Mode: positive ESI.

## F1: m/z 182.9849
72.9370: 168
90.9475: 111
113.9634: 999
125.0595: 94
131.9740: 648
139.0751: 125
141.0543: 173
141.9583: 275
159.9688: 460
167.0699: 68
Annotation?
Likely inorganic or metal-containing ion. tR 2.0 min.

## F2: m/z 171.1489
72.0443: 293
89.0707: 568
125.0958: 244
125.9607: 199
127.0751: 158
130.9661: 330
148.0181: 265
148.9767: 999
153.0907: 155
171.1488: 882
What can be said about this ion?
Best ion formula, uncertain: C9H19N2O+. tR 2.0 min.

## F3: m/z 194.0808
81.0698: 326 C6H9+
95.0490: 506 C6H7O+ (loss of C4H5NO2)
97.0283: 712 C5H5O2+ (loss of C5H7NO)
109.0646: 330 C7H9O+ (loss of C3H3NO2)
113.9635: 329
123.0438: 301 C7H7O2+ (loss of C3H5NO)
137.0595: 766 C8H9O2+ (loss of C2H3NO)
150.0910: 270 C9H12NO+ (loss of CO2)
178.0859: 999
179.0699: 231
Best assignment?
Composition C10H12NO3+; not identified further. tR 2.0 min.

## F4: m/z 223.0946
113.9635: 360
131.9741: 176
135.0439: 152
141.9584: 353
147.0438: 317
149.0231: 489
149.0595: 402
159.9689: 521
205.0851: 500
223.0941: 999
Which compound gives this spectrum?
Neutral losses: H2O to 205.0851. tR 2.0 min.

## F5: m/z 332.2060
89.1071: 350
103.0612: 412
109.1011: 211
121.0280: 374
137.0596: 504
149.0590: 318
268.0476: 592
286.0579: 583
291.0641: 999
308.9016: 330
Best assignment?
Best ion formula, uncertain: C16H30NO6+. A better scan would help confirm this. tR 2.0 min.

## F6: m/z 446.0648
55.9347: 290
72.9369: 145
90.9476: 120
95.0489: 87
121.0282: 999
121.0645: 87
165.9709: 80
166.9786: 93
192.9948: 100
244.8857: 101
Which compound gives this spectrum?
Low-mass fragments fit 121.0645 C8H9O+, 95.0489 C6H7O+. Tentative formulas, best first: C19H16N3O8S+ (74% of fragment height). tR 2.1 min.

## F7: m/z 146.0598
91.0541: 104 C7H7+ (loss of C2HNO)
100.1118: 43
105.0695: 37
118.0650: 405 C8H8N+ (loss of CO)
119.0491: 52 C8H7O+ (loss of HCN)
119.0854: 114
122.0191: 230
124.0146: 37
128.0494: 80 C9H6N+ (loss of H2O)
146.0598: 999 precursor
What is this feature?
Best ion formula, uncertain: C9H8NO+. tR 2.1 min.

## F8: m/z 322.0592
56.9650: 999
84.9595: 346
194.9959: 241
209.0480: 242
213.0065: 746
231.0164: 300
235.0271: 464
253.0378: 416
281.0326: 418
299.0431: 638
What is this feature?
Reads as calcium adduct ion (CaC13H16NO6+). tR 2.1 min.

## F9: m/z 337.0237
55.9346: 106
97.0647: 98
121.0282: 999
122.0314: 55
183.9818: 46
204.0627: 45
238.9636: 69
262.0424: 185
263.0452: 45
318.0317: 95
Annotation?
Reads as iron adduct ion (FeC13H15NO6+). A better scan would help confirm this. tR 2.1 min.

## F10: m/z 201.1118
119.0854: 470 C9H11+ (loss of CH6O4)
131.9741: 573
137.0959: 360 C9H13O+ (loss of CH2O2 + H2O)
147.0802: 315 C10H11O+ (loss of 3 H2O)
149.9846: 367
157.0572: 318
165.0908: 999 C10H13O2+ (loss of 2 H2O)
177.9796: 382
183.1025: 563
201.1107: 380 precursor
Identity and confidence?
Ion C10H17O4+, likely [M+H]+ of C10H16O4; structure open. tR 2.1 min.

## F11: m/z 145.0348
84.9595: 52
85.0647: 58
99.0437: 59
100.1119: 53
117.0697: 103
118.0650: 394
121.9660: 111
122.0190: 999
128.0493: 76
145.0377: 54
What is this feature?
Low-mass fragments fit 99.0437 C5H7O2+. tR 2.1 min.

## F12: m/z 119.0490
53.0389: 12
65.0386: 67 C5H5+ (loss of C3H2O)
72.0807: 19
91.0541: 999 C7H7+ (loss of CO)
92.0493: 236
92.0574: 44
95.0490: 38
103.0540: 17
117.0700: 21
119.0490: 544 precursor
What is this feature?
Composition C8H7O+; not identified further. tR 2.1 min.
Ranked candidates for C8H8O2 [M+H-H2O]+: Phenylacetic acid, O=C(O)Cc1ccccc1: 0.30; none of these: 0.70

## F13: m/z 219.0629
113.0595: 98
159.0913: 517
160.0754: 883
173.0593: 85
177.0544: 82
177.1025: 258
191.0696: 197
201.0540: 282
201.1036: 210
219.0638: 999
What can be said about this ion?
Best ion formula, uncertain: C12H11O4+. tR 2.1 min.

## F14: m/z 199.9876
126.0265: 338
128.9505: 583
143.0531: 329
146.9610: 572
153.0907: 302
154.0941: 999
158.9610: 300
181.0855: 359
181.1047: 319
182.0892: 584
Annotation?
Reads as iron adduct ion (FeC5H8N2O3+). A better scan would help confirm this. tR 2.2 min.

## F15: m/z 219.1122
84.0443: 87 C4H6NO+
159.0914: 639 C10H11N2+ (loss of C2H4O2)
160.0754: 999 C10H10NO+ (loss of C2H5NO)
161.0781: 62
173.0597: 74 C11H9O2+ (loss of CH6N2)
177.1023: 375 C10H13N2O+ (loss of C2H2O)
191.0700: 155
201.0541: 203
201.1031: 258
219.1128: 209 precursor
Annotation?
Ion C12H15N2O2+, likely [M+H]+ of C12H14N2O2; structure open. Class: Indoles and derivatives. tR 2.2 min.

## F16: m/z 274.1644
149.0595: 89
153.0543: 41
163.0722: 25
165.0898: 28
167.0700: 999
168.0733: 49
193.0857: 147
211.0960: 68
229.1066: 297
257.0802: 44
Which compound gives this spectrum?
Ion C13H24NO5+, likely [M+NH4]+ of C13H20O5; structure open. Some main peaks are unassigned, so the spectrum may be mixed. tR 2.2 min.

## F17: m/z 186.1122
57.0701: 999 C4H9+
81.0698: 218 C6H9+
85.0283: 469 C4H5O2+
85.0647: 132 C5H9O+
102.0549: 842 C4H8NO2+ (loss of C5H8O)
102.0912: 905 C5H12NO+ (loss of C4H4O2)
121.1010: 175
125.0595: 72 C7H9O2+ (loss of C2H7NO)
126.0912: 165 C7H12NO+ (loss of C2H4O2)
167.1063: 104
Identity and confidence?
Ion C9H16NO3+, likely [M+H]+ of C9H15NO3; structure open. tR 2.2 min.
Ranked candidates for C9H15NO3 [M+H]+: CC(=O)CC(=O)NC(=O)CC(C)C (in silico): 0.07; 2-methyl-N-(3-oxobutanoyl)butanamide, CCC(C)C(=O)NC(=O)CC(C)=O: 0.06; N-(3-oxobutanoyl)pentanamide, CCCCC(=O)NC(=O)CC(C)=O: 0.04; none of these: 0.83

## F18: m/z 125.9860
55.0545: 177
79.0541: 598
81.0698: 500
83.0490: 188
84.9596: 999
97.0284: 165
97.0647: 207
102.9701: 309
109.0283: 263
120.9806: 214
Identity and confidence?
Unknown. tR 2.2 min.

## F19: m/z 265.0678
69.0699: 225 C5H9+
72.0806: 431
81.0698: 306 C6H9+
83.0855: 253 C6H11+
95.0853: 355 C7H11+
99.0439: 291 C5H7O2+
109.1010: 255 C8H13+
123.1165: 211
247.0576: 493 C11H12NaO5+ (loss of H2O)
265.0681: 999 precursor
Identity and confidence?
Ion C11H14NaO6+, likely [M+Na]+ of C11H14O6; structure open. A better scan would help confirm this. tR 2.2 min.

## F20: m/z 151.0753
55.0181: 444 C3H3O+ (loss of C6H8O)
95.0490: 162 C6H7O+ (loss of C3H4O)
95.0853: 232 C7H11+ (loss of C2O2)
97.0282: 301 C5H5O2+ (loss of C4H6)
105.0697: 347 C8H9+ (loss of CH2O2)
110.0599: 999
115.0388: 512
123.0802: 227 C8H11O+ (loss of CO)
133.0646: 309 C9H9O+ (loss of H2O)
151.0747: 832 precursor
Identity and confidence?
Composition C9H11O2+; not identified further. tR 2.2 min.

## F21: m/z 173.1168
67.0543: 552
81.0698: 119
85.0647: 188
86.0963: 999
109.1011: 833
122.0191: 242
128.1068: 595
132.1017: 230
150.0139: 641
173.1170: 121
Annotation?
Neutral losses: CH2O2 + H2O to 109.1011. Low-mass fragments fit 132.1017 C6H14NO2+, 128.1068 C7H14NO+, 109.1011 C8H13+, 85.0647 C5H9O+, 81.0698 C6H9+, 67.0543 C5H7+. tR 2.2 min.

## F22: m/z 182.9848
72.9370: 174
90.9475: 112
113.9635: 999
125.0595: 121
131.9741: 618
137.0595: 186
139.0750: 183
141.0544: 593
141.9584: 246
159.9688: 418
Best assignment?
Reads as iron adduct ion (FeC5H7N2O2+). tR 2.3 min.

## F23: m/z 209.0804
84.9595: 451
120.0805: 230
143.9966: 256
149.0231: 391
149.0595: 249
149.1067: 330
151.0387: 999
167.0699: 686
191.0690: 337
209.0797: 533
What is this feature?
Neutral losses: H2O to 191.0690, C2H2O to 167.0699, C2H4O2 to 149.0595. tR 2.3 min.

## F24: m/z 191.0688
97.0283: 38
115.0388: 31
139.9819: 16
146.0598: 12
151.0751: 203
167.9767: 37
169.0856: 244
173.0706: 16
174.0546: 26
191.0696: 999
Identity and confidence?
Best ion formula, uncertain: C11H11O3+. A better scan would help confirm this. tR 2.3 min.

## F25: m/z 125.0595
79.0178: 338 C5H3O+ (loss of C2H6O)
79.0541: 682 C6H7+ (loss of CH2O2)
81.0698: 347 C6H9+ (loss of CO2)
83.0490: 253 C5H7O+ (loss of C2H2O)
84.9596: 791
96.0443: 205
97.0283: 444 C5H5O2+ (loss of C2H4)
97.0647: 678 C6H9O+ (loss of CO)
102.9700: 223
125.0596: 999 precursor
Which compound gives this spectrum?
Ion C7H9O2+, likely [M+H]+ of C7H8O2; structure open. tR 2.4 min.
Ranked candidates for C7H8O2 [M+H]+: Gastrodigenin, OCc1ccc(O)cc1: 0.06; Methylhydroquinone, Cc1cc(O)ccc1O: 0.04; 3-hydroxybenzyl alcohol, OCc1cccc(O)c1: 0.04; none of these: 0.86

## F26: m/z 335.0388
189.0545: 31
247.0232: 47 C12H7O6+ (loss of C3H4O3)
261.0389: 999 C13H9O6+ (loss of C2H2O3)
262.0424: 90
270.0418: 89
288.0524: 102
289.0552: 26
293.0575: 87
317.0284: 454 C15H9O8+ (loss of H2O)
318.0316: 46
Best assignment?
Ion C15H11O9+, likely [M+H]+ of C15H10O9; structure open. tR 2.4 min.

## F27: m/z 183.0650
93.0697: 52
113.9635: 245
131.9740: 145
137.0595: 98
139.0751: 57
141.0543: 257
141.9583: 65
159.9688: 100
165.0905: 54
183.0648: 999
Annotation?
Ion C9H11O4+, likely [M+H]+ of C9H10O4; structure open. tR 2.4 min.

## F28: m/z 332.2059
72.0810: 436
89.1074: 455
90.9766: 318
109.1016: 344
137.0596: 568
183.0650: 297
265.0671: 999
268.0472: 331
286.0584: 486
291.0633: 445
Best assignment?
Best ion formula, uncertain: C16H30NO6+. A better scan would help confirm this. tR 2.4 min.

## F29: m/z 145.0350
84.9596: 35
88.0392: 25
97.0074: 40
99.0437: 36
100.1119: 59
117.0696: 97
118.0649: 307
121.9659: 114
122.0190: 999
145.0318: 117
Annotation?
No annotation. tR 2.4 min.

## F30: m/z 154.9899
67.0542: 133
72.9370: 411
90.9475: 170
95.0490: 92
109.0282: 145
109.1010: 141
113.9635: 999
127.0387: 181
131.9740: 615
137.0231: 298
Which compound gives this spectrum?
Reads as iron adduct ion (FeC4H7N2O+). tR 2.4 min.

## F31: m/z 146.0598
91.0540: 85 C7H7+ (loss of C2HNO)
117.0695: 30
118.0649: 289 C8H8N+ (loss of CO)
119.0490: 36 C8H7O+ (loss of HCN)
119.0853: 85
122.0190: 196
123.9641: 29
124.0147: 28
128.0493: 32 C9H6N+ (loss of H2O)
146.0597: 999 precursor
Which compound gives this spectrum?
Best ion formula, uncertain: C9H8NO+. tR 2.4 min.

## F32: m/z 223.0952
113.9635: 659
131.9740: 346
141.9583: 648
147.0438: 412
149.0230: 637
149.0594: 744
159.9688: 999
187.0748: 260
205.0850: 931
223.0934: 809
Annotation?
Neutral losses: H2O to 205.0850, 2 H2O to 187.0748. tR 2.4 min.

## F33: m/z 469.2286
84.0443: 742 C4H6NO+
101.0708: 421 C4H9N2O+
130.0496: 760 C5H8NO3+
147.0762: 589 C5H11N2O3+
155.0811: 999 C7H11N2O2+
220.0951: 403 C10H12N4O2+•
232.1285: 630 C9H18N3O4+
238.1069: 677 C12H16NO4+
323.1591: 366 C16H23N2O5+
469.2269: 477 precursor
What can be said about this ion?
Ion C21H33N4O8+, likely [M+H]+ of C21H32N4O8; structure open. tR 2.5 min.

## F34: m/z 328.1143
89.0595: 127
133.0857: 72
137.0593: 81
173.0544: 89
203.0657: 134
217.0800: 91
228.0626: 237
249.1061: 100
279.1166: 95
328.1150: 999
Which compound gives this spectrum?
Best ion formula, uncertain: C16H19NNaO5+. A better scan would help confirm this. tR 2.5 min.

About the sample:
Species: Alternaria
Acquired on: Q Exactive
Study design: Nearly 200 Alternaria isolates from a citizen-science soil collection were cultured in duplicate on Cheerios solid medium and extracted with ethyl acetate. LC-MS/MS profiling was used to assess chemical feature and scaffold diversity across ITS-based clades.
Material: fungal culture extract
Extract: ethyl acetate
Time: 3 weeks
Method: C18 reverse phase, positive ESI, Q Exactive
Title: Chemical and Genetic Fungal Diversity
